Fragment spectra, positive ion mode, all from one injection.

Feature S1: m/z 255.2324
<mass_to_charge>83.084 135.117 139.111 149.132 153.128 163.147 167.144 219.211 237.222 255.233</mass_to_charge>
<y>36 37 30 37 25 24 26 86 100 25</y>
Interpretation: Precursor loses H2O to 237.222, 2 H2O to 219.211. The ion is C16H31O2+. Retention time: 5.6 min.

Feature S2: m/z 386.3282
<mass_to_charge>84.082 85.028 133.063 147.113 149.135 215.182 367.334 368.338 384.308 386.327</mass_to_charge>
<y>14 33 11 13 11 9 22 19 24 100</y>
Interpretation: Best ion formula, uncertain: C22H44NO4+. This scan alone may not settle the call. Retention time: 5.7 min.

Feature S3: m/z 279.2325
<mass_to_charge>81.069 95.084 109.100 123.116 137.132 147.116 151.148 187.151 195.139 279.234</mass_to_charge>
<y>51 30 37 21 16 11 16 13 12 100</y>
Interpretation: Low-mass fragments fit 151.148 C11H19+, 137.132 C10H17+, 123.116 C9H15+. Retention time: 5.7 min.

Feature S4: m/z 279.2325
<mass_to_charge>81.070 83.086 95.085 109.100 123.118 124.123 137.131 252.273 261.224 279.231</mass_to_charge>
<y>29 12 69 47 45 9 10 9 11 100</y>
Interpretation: The ion is C18H31O2+. This scan alone may not settle the call. Retention time: 5.6 min.

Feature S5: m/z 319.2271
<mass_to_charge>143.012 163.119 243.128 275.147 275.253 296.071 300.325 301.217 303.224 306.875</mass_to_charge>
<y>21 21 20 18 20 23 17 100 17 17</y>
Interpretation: Precursor loses H2O to 301.217. Ranked ion formulas (unconfirmed): C20H31O3+ 0.36. Retention time: 5.7 min.

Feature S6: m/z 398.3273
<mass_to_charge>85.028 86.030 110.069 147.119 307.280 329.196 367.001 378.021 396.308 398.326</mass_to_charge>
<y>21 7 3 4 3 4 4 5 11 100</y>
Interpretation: Best ion formula, uncertain: C23H44NO4+. Retention time: 5.7 min.

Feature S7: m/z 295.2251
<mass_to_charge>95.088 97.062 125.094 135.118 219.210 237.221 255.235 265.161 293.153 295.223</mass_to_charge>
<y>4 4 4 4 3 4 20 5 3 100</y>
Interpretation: Best ion formula, uncertain: C16H32NaO3+. This scan alone may not settle the call. Retention time: 5.7 min.

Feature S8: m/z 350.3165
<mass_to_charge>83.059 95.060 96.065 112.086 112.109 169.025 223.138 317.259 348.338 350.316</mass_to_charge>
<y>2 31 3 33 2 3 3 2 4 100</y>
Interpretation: Tentatively histamine-C16:0, CCCCCCCCCCCCCCCC(=O)NCCc1ncc[nH]1 or a related isomer (C21H39N3O, [M+H]+). This scan alone may not settle the call. Retention time: 5.7 min.
Chance of each structure for C21H39N3O [M+H]+: histamine-C16:0, CCCCCCCCCCCCCCCC(=O)NCCc1ncc[nH]1 27%; not listed 73%

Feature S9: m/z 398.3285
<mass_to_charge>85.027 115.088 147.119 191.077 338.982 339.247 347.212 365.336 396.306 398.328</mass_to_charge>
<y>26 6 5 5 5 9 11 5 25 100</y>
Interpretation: Best ion formula, uncertain: C23H44NO4+. This scan alone may not settle the call. Retention time: 5.7 min.

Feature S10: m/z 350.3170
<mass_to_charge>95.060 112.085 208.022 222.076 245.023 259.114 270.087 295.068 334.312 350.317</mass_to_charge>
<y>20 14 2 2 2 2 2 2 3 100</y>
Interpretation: C21H40N3O+; most likely C21H39N3O as [M+H]+. No structure assigned. Retention time: 5.7 min.

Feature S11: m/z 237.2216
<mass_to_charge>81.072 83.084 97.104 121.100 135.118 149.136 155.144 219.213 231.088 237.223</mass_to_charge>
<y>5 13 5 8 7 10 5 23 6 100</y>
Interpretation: Unknown. Retention time: 5.7 min.

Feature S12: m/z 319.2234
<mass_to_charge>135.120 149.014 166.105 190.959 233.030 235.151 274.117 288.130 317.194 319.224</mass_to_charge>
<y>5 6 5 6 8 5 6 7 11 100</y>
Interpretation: Best ion formula, uncertain: C18H32NaO3+. This scan alone may not settle the call. Retention time: 5.6 min.

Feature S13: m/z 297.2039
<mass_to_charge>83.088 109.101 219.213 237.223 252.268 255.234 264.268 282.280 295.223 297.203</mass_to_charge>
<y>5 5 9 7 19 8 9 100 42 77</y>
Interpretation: Best ion formula, uncertain: C15H30NaO4+. Possibly formed in the source. Much of the strong signal is not assigned to this ion. Retention time: 5.6 min.

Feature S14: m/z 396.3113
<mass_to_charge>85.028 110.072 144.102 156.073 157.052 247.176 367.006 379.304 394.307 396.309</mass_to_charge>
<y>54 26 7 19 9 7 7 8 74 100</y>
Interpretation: Best ion formula, uncertain: C23H42NO4+. Retention time: 5.6 min.

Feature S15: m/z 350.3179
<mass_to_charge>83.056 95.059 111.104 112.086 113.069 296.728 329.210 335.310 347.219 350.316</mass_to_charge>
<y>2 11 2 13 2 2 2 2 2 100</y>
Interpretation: Best ion formula, uncertain: C21H40N3O+. Likely class: Fatty Acyls. Retention time: 5.7 min.
Chance of each structure for C21H39N3O [M+H]+: histamine-C16:0, CCCCCCCCCCCCCCCC(=O)NCCc1ncc[nH]1 20%; not listed 80%

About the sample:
Organism or sample type: Homo sapiens
MS platform: impact
Study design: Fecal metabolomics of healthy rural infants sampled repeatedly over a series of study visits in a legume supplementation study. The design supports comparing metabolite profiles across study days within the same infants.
Run details: material: feces; time: day 2; clinical group: healthy; extract: ethanol-water (9:1); method: C18 reverse phase, ESI positive, Maxis Impact HD
Dataset: Malawi Legume Study
Tags: Stool, metabolomics
